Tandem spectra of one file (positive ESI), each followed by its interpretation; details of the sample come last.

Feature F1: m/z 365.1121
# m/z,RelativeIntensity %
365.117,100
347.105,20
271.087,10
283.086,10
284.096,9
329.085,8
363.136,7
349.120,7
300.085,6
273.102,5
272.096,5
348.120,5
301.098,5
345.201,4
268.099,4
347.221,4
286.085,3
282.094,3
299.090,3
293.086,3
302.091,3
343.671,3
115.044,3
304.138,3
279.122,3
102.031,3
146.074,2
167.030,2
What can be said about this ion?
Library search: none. Candidate ion formulas, none certain: C17H18FN2O6+ (score 0.29, explains 82%). RT = 471 s

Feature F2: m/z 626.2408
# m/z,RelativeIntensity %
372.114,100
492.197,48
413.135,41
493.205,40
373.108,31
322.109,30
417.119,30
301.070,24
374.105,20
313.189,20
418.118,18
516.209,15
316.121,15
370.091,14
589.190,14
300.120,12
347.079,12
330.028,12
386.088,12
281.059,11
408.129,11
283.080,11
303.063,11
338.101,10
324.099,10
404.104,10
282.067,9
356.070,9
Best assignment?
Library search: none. Candidate ion formulas, none certain: C24H40N3O16+ (score 0.16, explains 96%); C36H36NO9+ (score 0.10, explains 96%). RT = 473 s

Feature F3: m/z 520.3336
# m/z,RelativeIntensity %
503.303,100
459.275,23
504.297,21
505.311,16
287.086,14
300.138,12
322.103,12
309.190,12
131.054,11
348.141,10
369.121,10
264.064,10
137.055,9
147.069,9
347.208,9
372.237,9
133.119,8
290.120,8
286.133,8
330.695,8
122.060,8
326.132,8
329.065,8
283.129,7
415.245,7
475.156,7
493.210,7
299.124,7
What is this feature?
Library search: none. Formula: undetermined. Losses from the precursor: NH3 to 503.303. RT = 476 s

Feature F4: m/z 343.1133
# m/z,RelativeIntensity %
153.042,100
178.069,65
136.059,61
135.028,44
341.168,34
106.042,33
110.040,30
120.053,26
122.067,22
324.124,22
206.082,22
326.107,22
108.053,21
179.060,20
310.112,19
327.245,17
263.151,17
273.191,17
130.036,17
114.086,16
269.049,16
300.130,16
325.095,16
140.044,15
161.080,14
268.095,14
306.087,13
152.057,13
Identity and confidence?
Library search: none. Candidate ion formulas, none certain: C14H19N2O8+ (score 0.20, explains 70%). RT = 478 s

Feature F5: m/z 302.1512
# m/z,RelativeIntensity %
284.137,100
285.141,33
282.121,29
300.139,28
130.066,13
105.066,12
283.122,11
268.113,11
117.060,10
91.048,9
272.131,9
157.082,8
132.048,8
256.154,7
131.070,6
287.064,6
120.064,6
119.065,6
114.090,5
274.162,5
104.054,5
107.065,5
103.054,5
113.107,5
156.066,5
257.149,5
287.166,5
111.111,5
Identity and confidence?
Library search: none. Formula: undetermined. Losses from the precursor: H2O to 284.137. Low-mass fragments fit 120.064 C4H10NO3+. RT = 481 s

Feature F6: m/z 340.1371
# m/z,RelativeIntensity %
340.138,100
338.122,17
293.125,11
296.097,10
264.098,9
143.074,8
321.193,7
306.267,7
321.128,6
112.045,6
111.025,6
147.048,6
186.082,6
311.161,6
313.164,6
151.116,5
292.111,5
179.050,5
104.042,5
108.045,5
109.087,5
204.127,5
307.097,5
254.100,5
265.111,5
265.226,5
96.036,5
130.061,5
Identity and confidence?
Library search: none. Formula: undetermined. RT = 482 s

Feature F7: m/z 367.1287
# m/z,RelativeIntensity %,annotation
367.128,100,precursor
331.107,35,C20H15N2O3+ (2 H2O lost)
313.095,18,C20H13N2O2+ (3 H2O lost)
349.118,18,C20H17N2O4+ (H2O lost)
285.106,8,
284.094,7,
332.116,7,
298.075,5,
321.123,4,C19H17N2O3+ (CH2O2 lost)
350.117,4,
314.099,3,
272.090,3,C15H14NO4+ (C5H5NO lost)
286.108,3,
295.082,3,
271.081,3,
303.113,2,C19H15N2O2+ (CH2O2 + H2O lost)
287.106,2,
312.088,2,
270.079,2,
267.087,2,
256.095,1,C15H14NO3+
255.089,1,
269.090,1,
299.076,1,
304.124,1,
296.091,1,
288.101,1,
365.133,1,
What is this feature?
Best ion formula, uncertain: C20H19N2O5+. RT = 488 s

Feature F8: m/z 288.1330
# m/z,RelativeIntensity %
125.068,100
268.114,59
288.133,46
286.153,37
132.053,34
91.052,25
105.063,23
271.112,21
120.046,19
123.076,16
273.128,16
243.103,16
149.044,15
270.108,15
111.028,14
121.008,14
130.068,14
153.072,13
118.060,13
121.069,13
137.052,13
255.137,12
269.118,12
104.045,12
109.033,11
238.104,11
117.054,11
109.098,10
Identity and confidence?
Best ion formula, uncertain: C15H18N3O3+. A better scan would help confirm this. Much of the strong signal is not assigned to this ion. RT = 492 s

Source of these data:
Source: Bacteria (unidentified marine isolate)
Acquired on: micrOTOF-Q II
Medium: A1 liquid medium
Extract: ethyl acetate
Material: bacterial culture extract
Method: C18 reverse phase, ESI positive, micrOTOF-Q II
Insecticidal activity class: C
Title: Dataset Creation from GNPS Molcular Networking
